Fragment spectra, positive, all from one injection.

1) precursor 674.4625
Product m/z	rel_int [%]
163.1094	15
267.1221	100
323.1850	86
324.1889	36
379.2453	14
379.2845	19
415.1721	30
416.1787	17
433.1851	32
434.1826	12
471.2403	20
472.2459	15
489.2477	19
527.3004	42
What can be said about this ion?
[M+NH4]+ of C39H60O8, probably CC(C)(C)c1cc(CCC(=O)OCC(CO)(CO)COC(=O)CCc2cc(C(C)(C)C)c(O)c(C(C)(C)C)c2)cc(C(C)(C)C)c1O. This scan alone may not settle the call. Retention time: 521 s.
Annotated peaks: 267.1221: C14H19O5+; 323.1850: C18H27O5+; 379.2453: C22H35O5+; 379.2845: C23H39O4+; 433.1851: C23H29O8+; 434.1826: C22H28NO8+; 472.2459: C27H36O7+•; 489.2477: C27H37O8+
Ranked candidates for C39H60O8 [M+NH4]+: CC(C)(C)c1cc(CCC(=O)OCC(CO)(CO)COC(=O)CCc2cc(C(C)(C)C)c(O)c(C(C)(C)C)c2)cc(C(C)(C)C)c1O 0.73; something else 0.27

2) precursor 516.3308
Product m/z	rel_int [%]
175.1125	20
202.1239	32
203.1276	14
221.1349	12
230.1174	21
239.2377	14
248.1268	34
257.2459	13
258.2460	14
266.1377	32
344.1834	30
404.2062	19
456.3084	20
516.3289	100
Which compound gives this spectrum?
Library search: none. Formula: undetermined. Mass differences fit C2H4O2 to 456.3084. Retention time: 548 s.

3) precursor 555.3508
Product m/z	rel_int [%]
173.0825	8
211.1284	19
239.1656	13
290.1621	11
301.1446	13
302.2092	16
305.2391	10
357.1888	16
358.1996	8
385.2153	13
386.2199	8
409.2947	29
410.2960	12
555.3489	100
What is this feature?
The ion is C28H52NaO9+. This scan alone may not settle the call. Retention time: 494 s.

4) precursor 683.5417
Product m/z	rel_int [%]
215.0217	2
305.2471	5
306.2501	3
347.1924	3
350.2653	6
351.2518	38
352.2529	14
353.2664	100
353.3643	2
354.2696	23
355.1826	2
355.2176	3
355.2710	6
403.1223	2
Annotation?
The ion is C38H76NaO8+. This scan alone may not settle the call. Retention time: 513 s.
Annotated peaks: 305.2471: C20H33O2+

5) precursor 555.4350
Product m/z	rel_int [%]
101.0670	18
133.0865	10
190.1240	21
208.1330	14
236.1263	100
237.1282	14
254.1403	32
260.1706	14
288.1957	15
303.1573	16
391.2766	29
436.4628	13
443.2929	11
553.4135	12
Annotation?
Ion formula probably C31H59N2O6+. Another ion of the same compound would help confirm this. Retention time: 598 s.
Annotated peaks: 208.1330: C12H18NO2+; 236.1263: C13H18NO3+; 254.1403: C16H18N2O+•; 288.1957: C18H26NO2+; 303.1573: C18H23O4+; 391.2766: C19H39N2O6+

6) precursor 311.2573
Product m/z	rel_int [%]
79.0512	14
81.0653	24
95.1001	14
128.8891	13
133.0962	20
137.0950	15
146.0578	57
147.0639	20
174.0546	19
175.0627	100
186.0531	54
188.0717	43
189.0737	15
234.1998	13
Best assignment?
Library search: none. Formula: undetermined. Retention time: 467 s.

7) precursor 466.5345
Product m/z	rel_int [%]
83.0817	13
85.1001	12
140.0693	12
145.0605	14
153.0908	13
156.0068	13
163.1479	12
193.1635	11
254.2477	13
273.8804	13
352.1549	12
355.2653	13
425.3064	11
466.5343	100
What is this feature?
Ion formula probably C32H68N+. Much of the strong signal is not assigned to this ion. Retention time: 539 s.

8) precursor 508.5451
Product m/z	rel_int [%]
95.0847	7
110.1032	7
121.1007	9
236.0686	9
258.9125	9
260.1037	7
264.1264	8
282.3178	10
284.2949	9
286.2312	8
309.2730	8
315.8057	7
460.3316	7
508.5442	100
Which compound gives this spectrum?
Ion formula probably C34H70NO+. Retention time: 565 s.

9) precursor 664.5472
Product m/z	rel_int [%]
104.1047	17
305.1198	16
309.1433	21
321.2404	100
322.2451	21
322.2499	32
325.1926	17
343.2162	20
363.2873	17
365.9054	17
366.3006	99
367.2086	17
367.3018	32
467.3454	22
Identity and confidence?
Ion formula probably C40H74NO6+. This scan alone may not settle the call. Retention time: 469 s.

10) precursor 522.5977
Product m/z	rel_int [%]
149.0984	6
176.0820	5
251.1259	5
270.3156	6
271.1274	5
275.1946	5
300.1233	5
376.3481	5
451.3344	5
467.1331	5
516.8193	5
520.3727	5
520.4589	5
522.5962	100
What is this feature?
Ion formula probably C36H76N+. Retention time: 559 s.

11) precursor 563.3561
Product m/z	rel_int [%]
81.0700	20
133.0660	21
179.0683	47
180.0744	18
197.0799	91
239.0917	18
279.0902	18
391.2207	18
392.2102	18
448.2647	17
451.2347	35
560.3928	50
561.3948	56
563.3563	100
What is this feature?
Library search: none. Formula: undetermined. Small ions: 81.0700 C6H9+. Retention time: 590 s.

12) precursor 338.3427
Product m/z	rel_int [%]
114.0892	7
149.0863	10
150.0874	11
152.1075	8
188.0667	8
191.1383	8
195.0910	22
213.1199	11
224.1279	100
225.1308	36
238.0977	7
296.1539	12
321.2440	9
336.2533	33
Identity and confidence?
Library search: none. Formula: undetermined. Retention time: 508 s.

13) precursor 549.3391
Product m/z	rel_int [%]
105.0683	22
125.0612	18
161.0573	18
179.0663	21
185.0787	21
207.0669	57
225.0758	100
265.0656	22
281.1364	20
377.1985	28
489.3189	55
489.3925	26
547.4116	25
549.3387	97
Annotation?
Ion formula probably C29H50NaO8+. This scan alone may not settle the call. Retention time: 576 s.

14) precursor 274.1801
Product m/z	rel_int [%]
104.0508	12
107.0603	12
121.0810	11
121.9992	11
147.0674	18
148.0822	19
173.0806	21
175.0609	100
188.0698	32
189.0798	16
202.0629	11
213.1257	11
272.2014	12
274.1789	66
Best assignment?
The ion is C17H24NO2+. This scan alone may not settle the call. Much of the strong signal is not assigned to this ion. Retention time: 560 s.

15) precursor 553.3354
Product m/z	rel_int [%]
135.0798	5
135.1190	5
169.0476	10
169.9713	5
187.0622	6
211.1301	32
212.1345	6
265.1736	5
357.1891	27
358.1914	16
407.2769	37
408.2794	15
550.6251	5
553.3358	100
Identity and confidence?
Likely formula C28H50O9 ([M+Na]+, ion C28H50NaO9+). This scan alone may not settle the call. Retention time: 477 s.
Annotated peaks: 135.0798: C9H11O+; 169.0476: C6H10NaO4+; 211.1301: C10H20NaO3+; 407.2769: C22H40NaO5+; 553.3358: precursor
Ranked candidates for C28H50O9 [M+Na]+: CCCCC=CCCCC(CC(=O)OC(CCCCCCC)CC(=O)O)OC1OC(C)C(O)C(O)C1O 0.17; CCCCCCCC=CC(CC(=O)O)OC(=O)CC(CCCCCCC)OC1OC(C)C(O)C(O)C1O (in silico) 0.14; something else 0.69

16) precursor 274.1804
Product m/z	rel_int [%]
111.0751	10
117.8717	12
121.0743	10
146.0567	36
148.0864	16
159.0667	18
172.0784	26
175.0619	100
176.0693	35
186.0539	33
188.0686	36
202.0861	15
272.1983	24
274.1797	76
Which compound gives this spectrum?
Likely formula C17H23NO2 ([M+H]+, ion C17H24NO2+). Retention time: 598 s.

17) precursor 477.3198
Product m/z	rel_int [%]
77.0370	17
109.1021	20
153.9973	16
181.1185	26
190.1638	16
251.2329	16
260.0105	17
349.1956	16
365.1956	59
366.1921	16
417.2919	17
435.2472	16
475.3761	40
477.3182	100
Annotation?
Ion formula probably C26H46NaO6+. This scan alone may not settle the call. Retention time: 591 s.

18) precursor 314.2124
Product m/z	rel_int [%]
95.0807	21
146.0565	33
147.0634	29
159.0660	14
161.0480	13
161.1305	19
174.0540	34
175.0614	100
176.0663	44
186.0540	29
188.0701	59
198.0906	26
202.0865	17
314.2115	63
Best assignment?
Likely formula C20H27NO2 ([M+H]+, ion C20H28NO2+). Retention time: 474 s.

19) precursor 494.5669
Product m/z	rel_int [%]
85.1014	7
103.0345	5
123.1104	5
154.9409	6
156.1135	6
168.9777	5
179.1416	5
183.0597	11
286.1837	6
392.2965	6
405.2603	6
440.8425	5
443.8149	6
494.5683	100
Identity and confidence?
Ion formula probably C34H72N+. This scan alone may not settle the call. Retention time: 517 s.

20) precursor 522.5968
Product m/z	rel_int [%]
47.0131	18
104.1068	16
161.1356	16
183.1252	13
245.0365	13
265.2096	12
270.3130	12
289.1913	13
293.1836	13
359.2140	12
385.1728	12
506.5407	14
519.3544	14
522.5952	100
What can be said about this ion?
Ion formula probably C36H76N+. Much of the strong signal is not assigned to this ion. Retention time: 530 s.

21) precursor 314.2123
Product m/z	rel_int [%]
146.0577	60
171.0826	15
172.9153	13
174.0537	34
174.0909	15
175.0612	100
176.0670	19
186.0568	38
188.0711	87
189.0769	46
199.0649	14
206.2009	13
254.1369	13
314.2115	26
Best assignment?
Likely formula C20H27NO2 ([M+H]+, ion C20H28NO2+). Retention time: 508 s.

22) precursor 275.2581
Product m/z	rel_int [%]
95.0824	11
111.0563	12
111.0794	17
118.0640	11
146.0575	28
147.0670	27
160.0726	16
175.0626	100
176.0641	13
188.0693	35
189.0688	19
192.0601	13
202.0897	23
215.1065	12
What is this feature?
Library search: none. Formula: undetermined. Retention time: 547 s.

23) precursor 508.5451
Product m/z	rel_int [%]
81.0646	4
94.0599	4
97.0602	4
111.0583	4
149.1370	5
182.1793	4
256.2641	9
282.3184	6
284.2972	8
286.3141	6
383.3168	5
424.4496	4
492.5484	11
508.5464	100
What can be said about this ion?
Ion formula probably C34H70NO+. Retention time: 595 s.

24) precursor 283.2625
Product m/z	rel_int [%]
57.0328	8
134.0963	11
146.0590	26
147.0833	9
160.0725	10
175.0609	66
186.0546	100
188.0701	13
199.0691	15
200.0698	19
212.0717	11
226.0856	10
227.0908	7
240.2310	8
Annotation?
Ion formula probably C18H35O2+. This scan alone may not settle the call. Much of the strong signal is not assigned to this ion. Retention time: 541 s.

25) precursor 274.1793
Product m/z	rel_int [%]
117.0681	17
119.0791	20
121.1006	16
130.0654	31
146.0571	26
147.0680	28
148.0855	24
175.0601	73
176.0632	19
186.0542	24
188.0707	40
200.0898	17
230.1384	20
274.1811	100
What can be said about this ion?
Ion formula probably C17H24NO2+. Much of the strong signal is not assigned to this ion. Retention time: 510 s.

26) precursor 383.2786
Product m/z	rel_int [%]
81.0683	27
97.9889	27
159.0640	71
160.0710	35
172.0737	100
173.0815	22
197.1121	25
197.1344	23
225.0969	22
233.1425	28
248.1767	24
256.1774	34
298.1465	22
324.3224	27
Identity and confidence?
Ion formula probably C22H39O5+. Retention time: 530 s.

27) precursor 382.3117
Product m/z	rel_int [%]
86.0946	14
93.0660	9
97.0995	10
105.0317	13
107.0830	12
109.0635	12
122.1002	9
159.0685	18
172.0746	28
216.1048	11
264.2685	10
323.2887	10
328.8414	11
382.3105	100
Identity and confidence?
Ion formula probably C26H40NO+. This scan alone may not settle the call. Retention time: 533 s.

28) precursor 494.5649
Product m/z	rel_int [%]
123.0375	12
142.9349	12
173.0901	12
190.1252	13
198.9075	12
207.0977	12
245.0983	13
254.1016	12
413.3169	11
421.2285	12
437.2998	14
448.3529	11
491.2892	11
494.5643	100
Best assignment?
Ion formula probably C34H72N+. This scan alone may not settle the call. Much of the strong signal is not assigned to this ion. Retention time: 492 s.

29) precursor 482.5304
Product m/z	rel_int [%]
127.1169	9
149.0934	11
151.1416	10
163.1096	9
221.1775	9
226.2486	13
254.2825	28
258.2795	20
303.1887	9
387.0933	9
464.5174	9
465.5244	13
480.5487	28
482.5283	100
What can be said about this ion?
Ion formula probably C32H68NO+. This scan alone may not settle the call. Retention time: 584 s.

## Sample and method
Sample origin: Pseudomonas aeruginosa
Mass spectrometer: maXis
Treatment: bicarbonate
Strain: PAO1
Title: Bicarbonate and Pseudomonas 3D
Tags: 3D Microbial culture
MassIVE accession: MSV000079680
